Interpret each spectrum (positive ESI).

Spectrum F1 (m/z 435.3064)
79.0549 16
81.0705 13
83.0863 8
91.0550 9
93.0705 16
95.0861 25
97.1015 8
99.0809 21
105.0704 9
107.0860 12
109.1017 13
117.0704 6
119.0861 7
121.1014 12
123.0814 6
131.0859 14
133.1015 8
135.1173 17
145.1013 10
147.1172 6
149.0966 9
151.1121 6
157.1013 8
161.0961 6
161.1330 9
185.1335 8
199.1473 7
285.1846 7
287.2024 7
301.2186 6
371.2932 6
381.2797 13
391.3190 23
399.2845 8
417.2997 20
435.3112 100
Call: Precursor loses CO2 to 391.3190. Tentative formulas, best first: C21H43N2O7+ (89% of fragment height). The first would be C21H42N2O7 as [M+H]+. Under C21H43N2O7+: peaks explained: 391.3190 C20H43N2O5+, 371.2932 C20H39N2O4+, 301.2186 C20H29O2+, 287.2024 C19H27O2+, 185.1335 C14H17+, 161.1330 C12H17+, 161.0961 C11H13O+, 157.1013 C12H13+, 151.1121 C10H15O+, 149.0966 C10H13O+, 147.1172 C11H15+, 145.1013 C11H13+, 135.1173 C10H15+, 133.1015 C10H13+, 131.0859 C10H11+, 123.0814 C8H11O+, 121.1014 C9H13+, 119.0861 C9H11+, 117.0704 C9H9+, 109.1017 C8H13+, 107.0860 C8H11+, 105.0704 C8H9+, 99.0809 C6H11O+, 97.1015 C7H13+, 95.0861 C7H11+, 93.0705 C7H9+, 91.0550 C7H7+, 83.0863 C6H11+, 81.0705 C6H9+, 79.0549 C6H7+. Elutes at 590 s.

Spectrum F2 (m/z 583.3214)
81.0707 10 C6H9+
83.0859 7 C6H11+
85.1019 8 C6H13+
91.9234 6
95.0861 21 C7H11+
97.1019 11 C7H13+
98.9846 36 H4O4P+
109.1018 11 C8H13+
123.1171 6 C9H15+
125.0965 4 C8H13O+
155.0107 100 C3H8O5P+
221.1548 5 C14H21O2+
317.0641 7 C9H18O10P+
341.3052 80 C21H41O3+
452.2764 5
515.3203 91
538.0385 5
551.7323 4
Call: Tentatively the lipid LPI 18:0 (C27H53O12P, [M+H-H2O]+). Confidence 0.66. Elutes at 590 s.

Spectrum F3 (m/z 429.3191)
115.0370 26 C3H8NaO3+
149.0963 70 C10H13O+
429.3193 100 C22H46NaO6+ precursor
Call: C22H46NaO6+; most likely C22H46O6 as [M+Na]+. No structure assigned. Confidence 0.74. Elutes at 591 s.

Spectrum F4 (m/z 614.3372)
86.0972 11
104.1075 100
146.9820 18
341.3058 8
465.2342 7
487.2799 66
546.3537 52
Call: By mass alone: 104.1075 C5H14NO+, 86.0972 C5H12N+. Often a marker: 104.1075 (choline); isomers are possible. Elutes at 593 s.

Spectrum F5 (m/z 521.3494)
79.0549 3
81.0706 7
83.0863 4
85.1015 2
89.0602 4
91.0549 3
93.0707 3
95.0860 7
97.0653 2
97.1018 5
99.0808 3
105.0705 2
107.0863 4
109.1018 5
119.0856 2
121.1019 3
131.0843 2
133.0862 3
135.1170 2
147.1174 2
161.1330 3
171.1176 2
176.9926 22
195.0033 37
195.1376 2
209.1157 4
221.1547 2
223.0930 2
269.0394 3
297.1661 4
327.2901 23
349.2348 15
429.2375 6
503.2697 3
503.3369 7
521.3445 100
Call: By mass alone: 171.1176 C13H15+, 161.1330 C12H17+, 147.1174 C11H15+, 135.1170 C10H15+, 121.1019 C9H13+, 119.0856 C9H11+, 109.1018 C8H13+, 107.0863 C8H11+, 105.0705 C8H9+, 99.0808 C6H11O+, 97.1018 C7H13+, 97.0653 C6H9O+, 95.0860 C7H11+, 93.0707 C7H9+, 91.0549 C7H7+, 89.0602 C4H9O2+, 83.0863 C6H11+, 81.0706 C6H9+, 79.0549 C6H7+. Elutes at 595 s.

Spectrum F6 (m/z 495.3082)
81.0706 8 C6H9+
95.0861 10 C7H11+
97.1018 5 C7H13+
98.9847 62 H4O4P+
109.1017 6 C8H13+
155.0105 100 C3H8O5P+
173.0211 23 C3H10O6P+
229.0474 14 C6H14O7P+
Call: C24H48O8P+; most likely C24H47O8P as [M+H]+. No structure assigned. Likely class: Glycerophospholipids. Confidence 0.99. Elutes at 597 s.

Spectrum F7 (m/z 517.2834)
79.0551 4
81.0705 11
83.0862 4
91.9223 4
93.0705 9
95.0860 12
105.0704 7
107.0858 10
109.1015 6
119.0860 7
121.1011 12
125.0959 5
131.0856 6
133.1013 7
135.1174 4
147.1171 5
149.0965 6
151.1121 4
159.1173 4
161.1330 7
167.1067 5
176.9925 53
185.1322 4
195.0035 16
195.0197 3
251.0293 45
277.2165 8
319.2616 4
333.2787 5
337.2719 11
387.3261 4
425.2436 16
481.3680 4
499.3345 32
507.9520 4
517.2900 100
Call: By mass alone: 161.1330 C12H17+, 159.1173 C12H15+, 149.0965 C10H13O+, 147.1171 C11H15+, 135.1174 C10H15+, 133.1013 C10H13+, 131.0856 C10H11+, 121.1011 C9H13+, 119.0860 C9H11+, 109.1015 C8H13+, 107.0858 C8H11+, 105.0704 C8H9+, 95.0860 C7H11+, 93.0705 C7H9+, 83.0862 C6H11+, 81.0705 C6H9+, 79.0551 C6H7+. Elutes at 599 s.

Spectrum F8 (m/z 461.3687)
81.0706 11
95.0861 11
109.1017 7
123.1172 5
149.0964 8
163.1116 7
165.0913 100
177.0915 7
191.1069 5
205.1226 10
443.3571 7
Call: By mass alone: 109.1017 C8H13+, 95.0861 C7H11+, 81.0706 C6H9+. Elutes at 603 s.

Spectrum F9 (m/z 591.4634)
79.0550 21 C6H7+
81.0706 58 C6H9+
83.0865 19 C6H11+
91.0552 13 C7H7+
93.0706 27 C7H9+
95.0861 46 C7H11+
97.1019 22 C7H13+
99.0813 14 C6H11O+
105.0702 22 C8H9+
107.0862 33 C8H11+
109.1019 26 C8H13+
119.0860 28 C9H11+
121.1015 35 C9H13+
123.1176 17 C9H15+
125.0967 17 C8H13O+
133.1017 22 C10H13+
135.1174 18 C10H15+
145.1018 14 C11H13+
147.1168 34 C11H15+
148.0040 100
149.1332 12 C11H17+
151.1126 14 C10H15O+
159.1179 14 C12H15+
161.1333 18 C12H17+
165.1280 15 C11H17O+
173.1336 13 C13H17+
277.2169 69 C18H29O2+
279.2334 14 C18H31O2+
295.2271 36 C18H31O3+
387.3274 22 C26H43O2+
426.2651 15
427.2675 22
439.2677 23
459.3486 23 C29H47O4+ (loss of C7H16O2)
555.4430 28 C36H59O4+ (loss of 2 H2O)
573.4549 24 C36H61O5+ (loss of H2O)
Call: Ion formula C36H63O6+; adduct and structure open. Confidence 0.99. Elutes at 603 s.

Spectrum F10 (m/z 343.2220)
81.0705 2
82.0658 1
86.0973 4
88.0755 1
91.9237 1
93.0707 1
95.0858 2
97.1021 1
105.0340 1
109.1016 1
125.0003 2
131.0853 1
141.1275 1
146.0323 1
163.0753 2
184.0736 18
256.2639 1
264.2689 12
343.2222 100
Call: By mass alone: 109.1016 C8H13+, 97.1021 C7H13+, 95.0858 C7H11+, 93.0707 C7H9+, 86.0973 C5H12N+, 82.0658 C5H8N+, 81.0705 C6H9+. Elutes at 606 s.

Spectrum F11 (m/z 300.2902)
81.0706 26 C6H9+
82.0739 5
83.0863 17 C6H11+
84.0895 4
85.1018 16 C6H13+
95.0861 35 C7H11+
96.0893 11
97.1019 15 C7H13+
98.1053 5
109.1017 18 C8H13+ (loss of C10H25NO2)
110.1047 8
111.1170 4 C8H15+ (loss of C10H23NO2)
123.1172 7 C9H15+ (loss of C9H23NO2)
124.1209 4
176.1518 4
236.2449 4
246.2302 10
264.2402 8
282.2519 4
282.2792 25 C18H36NO+ (loss of H2O)
283.2634 79 C18H35O2+ (loss of NH3)
300.2902 100 C18H38NO2+ precursor
Call: [M+H]+ of C18H37NO2; probably Palmitoylethanolamide, CCCCCCCCCCCCCCCC(=O)NCCO or a near isomer. Likely class: Organonitrogen compounds. Confidence 0.73. Elutes at 609 s.
Ranked candidates for C18H37NO2 [M+H]+: Palmitoylethanolamide, CCCCCCCCCCCCCCCC(=O)NCCO: 73%; 2-aminoethyl hexadecanoate, CCCCCCCCCCCCCCCC(=O)OCCN: 4%; none of these: 23%

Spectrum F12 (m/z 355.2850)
79.0550 17 C6H7+
81.0706 78 C6H9+
83.0862 37 C6H11+
85.1018 8 C6H13+
91.0545 10 C7H7+
93.0705 29 C7H9+
95.0861 94 C7H11+
97.0656 14 C6H9O+
97.1017 28 C7H13+
99.0809 11 C6H11O+
105.0704 16 C8H9+
107.0857 25 C8H11+
109.1016 66 C8H13+
111.1172 12 C8H15+
119.0858 25 C9H11+
121.1015 43 C9H13+
123.1171 35 C9H15+
133.1014 27 C10H13+
135.1171 31 C10H15+
137.1326 19 C10H17+
141.1273 7 C9H17O+
147.1168 25 C11H15+
149.1328 33 C11H17+
151.1479 21 C11H19+
161.1325 34 C12H17+ (loss of C9H22O4)
163.1483 23 C12H19+ (loss of C9H20O4)
165.1644 13 C12H21+ (loss of C9H18O4)
175.1483 34 C13H19+ (loss of C8H20O4)
179.1800 10 C13H23+ (loss of C8H16O4)
189.1639 14 C14H21+ (loss of C7H18O4)
245.2263 92 C18H29+ (loss of C3H10O4)
263.2372 100 C18H31O+ (loss of C3H8O3)
278.2191 9
308.8995 10
337.2736 65 C21H37O3+ (loss of H2O)
355.2805 35
Call: C21H39O4+; most likely C21H38O4 as [M+H]+. No structure assigned. Confidence 0.95. Elutes at 613 s.

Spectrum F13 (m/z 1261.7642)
84.0451 8 C4H6NO+
96.0450 8 C5H6NO+
97.0290 6 C5H5O2+
98.0607 7 C5H8NO+
109.0289 4 C6H5O2+
126.0553 42 C6H8NO2+
127.0393 5 C6H7O3+
138.0552 52 C7H8NO2+
144.0658 53 C6H10NO3+
168.0657 18 C8H10NO3+
186.0764 95 C8H12NO4+
204.0869 100 C8H14NO5+
282.2796 5 C18H36NO+
366.1399 81 C14H24NO10+
554.5140 6
572.5273 7
Call: Ion formula probably C60H113N2O25+. Another ion of the same compound would help confirm this. Confidence 0.73. Elutes at 613 s.

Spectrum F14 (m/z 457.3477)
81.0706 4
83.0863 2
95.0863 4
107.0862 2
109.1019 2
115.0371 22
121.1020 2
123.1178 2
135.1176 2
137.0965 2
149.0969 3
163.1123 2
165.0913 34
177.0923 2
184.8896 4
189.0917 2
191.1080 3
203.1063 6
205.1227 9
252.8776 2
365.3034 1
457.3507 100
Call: By mass alone: 163.1123 C11H15O+, 149.0969 C10H13O+, 123.1178 C9H15+, 121.1020 C9H13+, 109.1019 C8H13+, 107.0862 C8H11+, 95.0863 C7H11+, 81.0706 C6H9+. Elutes at 620 s.

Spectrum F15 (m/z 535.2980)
81.0705 9 C6H9+
83.0861 6 C6H11+
85.1018 7 C6H13+
95.0859 9 C7H11+
97.1017 6 C7H13+
107.0862 4 C8H11+
109.1017 8 C8H13+
115.0372 4 C3H8NaO3+
176.9925 46 C3H7NaO5P+
195.0032 90 C3H9NaO6P+
269.0392 8
341.3053 48 C21H41O3+ (loss of C3H8NaO6P)
443.2534 19 C21H41NaO6P+ (loss of C3H8O3)
517.2870 8
535.2997 100 C24H49NaO9P+ precursor
Call: Probably LPG 18:0, C24H49O9P, as [M+Na]+. Confidence 0.89. Elutes at 622 s.

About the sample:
Organism or sample type: Mus musculus
MS platform: Q Exactive
Material: feces
Health: healthy
Treatment: iron-enriched diet (0.6% Fe)
Method: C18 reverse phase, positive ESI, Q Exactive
Time: day 75
Extract: methanol-water (4:1)
Dataset: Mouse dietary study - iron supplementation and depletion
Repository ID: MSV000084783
